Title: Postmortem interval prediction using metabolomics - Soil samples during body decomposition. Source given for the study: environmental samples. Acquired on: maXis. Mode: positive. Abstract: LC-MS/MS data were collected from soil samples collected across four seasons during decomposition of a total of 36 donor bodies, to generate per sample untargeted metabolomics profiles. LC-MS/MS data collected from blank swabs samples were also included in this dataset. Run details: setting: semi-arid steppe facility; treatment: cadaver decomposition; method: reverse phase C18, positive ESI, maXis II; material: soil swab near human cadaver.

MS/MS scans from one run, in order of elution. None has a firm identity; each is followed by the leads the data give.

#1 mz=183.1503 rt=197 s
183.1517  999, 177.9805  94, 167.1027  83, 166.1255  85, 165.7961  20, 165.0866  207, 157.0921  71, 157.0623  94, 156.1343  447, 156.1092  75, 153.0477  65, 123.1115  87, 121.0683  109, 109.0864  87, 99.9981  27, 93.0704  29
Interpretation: Mass differences fit NH3 to 166.1255. Small ions: 93.0704 C7H9+.

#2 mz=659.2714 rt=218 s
585.2549  181, 558.3026  162, 498.2892  162, 385.1860  187 (C19H29O8+), 377.1650  159 (C13H29O12+), 375.1839  172, 370.1472  184, 365.1548  248, 356.0533  270, 351.1872  162, 349.2096  279, 349.1420  162 (C22H21O4+), 347.1926  208, 343.1024  953 (C15H19O9+), 337.0991  279, 325.0670  276, 324.1377  215, 321.1377  196, 317.1805  242, 285.0578  156, 282.1716  156, 281.1435  303, 277.0785  236 (C7H17O11+), 273.1489  156 (C17H21O3+), 235.0586  181 (C12H11O5+), 211.1337  184 (C12H19O3+), 209.0688  218, 199.0314  202, 182.0579  313, 181.0508  999 (C9H9O4+), 175.1154  196, 167.0941  175, 162.0857  175, 141.0890  165, 139.0579  159, 107.0497  294 (C7H7O+)
Interpretation: C34H43O13+; most likely C34H42O13 as [M+H]+. No structure assigned. A better scan would help confirm this.
Ranked candidates for C34H42O13 [M+H]+: COc1cc(C(=O)OCC2OC(OC(CCc3ccc(O)cc3)CC(O)CCc3ccc(O)cc3)C(O)C(O)C2O)cc(OC)c1O (in silico): 0.14; something else: 0.86

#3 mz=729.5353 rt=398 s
729.5363  999 (precursor), 663.4654  55 (C35H67O11+ (C2H10O2 lost)), 643.4935  33, 642.4733  29, 547.3260  103 (C24H51O13+), 535.4251  32 (C29H59O8+), 503.2817  32, 441.2691  75 (C20H41O10+), 397.2503  42, 371.2198  35 (C23H31O4+), 354.2229  43, 353.2167  77 (C16H33O8+), 328.2143  32, 327.2028  79 (C14H31O8+), 315.2959  121, 311.2132  47, 309.1846  81 (C21H25O2+), 283.1662  62 (C19H23O2+), 271.2692  126, 271.2467  83, 265.1633  88 (C12H25O6+), 239.1543  42, 227.2343  41 (C15H31O+), 221.1393  98 (C10H21O5+), 205.1444  38 (C10H21O4+), 183.2110  57 (C13H27+), 179.1264  43 (C8H19O4+), 177.1116  299 (C8H17O4+), 175.1006  56, 161.1252  74, 134.0887  44, 133.0873  329 (C6H13O3+), 133.0493  36 (C5H9O4+), 131.0747  33, 117.0927  67 (C6H13O2+), 89.0604  121 (C4H9O2+)
Interpretation: Ion formula probably C37H77O13+.
Ranked candidates for C37H76O13 [M+H]+: CCCCCCCCCCCCCOCCOCCOCCOCCOCCOCCOCCOCCOCCOCCOCCOCCO: 0.15; CC(C)CCCCCCCCCCOCCOCCOCCOCCOCCOCCOCCOCCOCCOCCOCCOCCO: 0.05; CCCCCCCC(CCCCC)OCCOCCOCCOCCOCCOCCOCCOCCOCCOCCOCCOCCO: 0.05; something else: 0.75

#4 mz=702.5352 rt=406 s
702.5399  999 (precursor), 700.5285  32, 699.5291  59, 686.5118  30 (C34H72NO12+ (CH4 lost)), 686.4452  23, 685.5162  45 (C35H73O12+ (NH3 lost)), 685.4745  37, 641.4892  45 (C33H69O11+ (C2H7NO lost)), 503.3151  37, 427.3593  28, 389.2335  31, 355.2832  57 (C21H39O4+), 333.2852  25, 327.1989  27, 285.2760  37 (C18H37O2+), 240.1416  24 (C9H22NO6+), 227.2380  25 (C15H31O+), 221.1417  68, 216.1145  26, 213.0766  25 (C10H13O5+), 211.1461  23 (C16H19+), 207.2022  23, 183.2079  55, 183.1748  23 (C12H23O+), 177.1134  119 (C8H17O4+), 177.0859  27, 177.0586  27, 175.0974  32 (C8H15O4+), 161.1076  24, 134.0911  43, 133.0849  212 (C6H13O3+), 131.0677  33, 127.1521  42, 125.0860  25, 111.1129  25, 89.0576  24
Interpretation: Ion formula probably C35H76NO12+.

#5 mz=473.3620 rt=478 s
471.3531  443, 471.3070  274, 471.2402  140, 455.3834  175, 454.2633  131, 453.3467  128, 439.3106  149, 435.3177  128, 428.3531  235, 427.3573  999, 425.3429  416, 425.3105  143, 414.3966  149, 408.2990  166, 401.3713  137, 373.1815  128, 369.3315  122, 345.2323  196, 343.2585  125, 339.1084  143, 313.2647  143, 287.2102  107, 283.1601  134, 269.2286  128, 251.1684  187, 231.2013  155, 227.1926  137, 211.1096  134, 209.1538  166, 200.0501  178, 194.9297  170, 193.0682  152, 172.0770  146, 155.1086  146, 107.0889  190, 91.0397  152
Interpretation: Ion formula C30H49O4+; adduct and structure open. Some main peaks are unassigned, so the spectrum may be mixed.
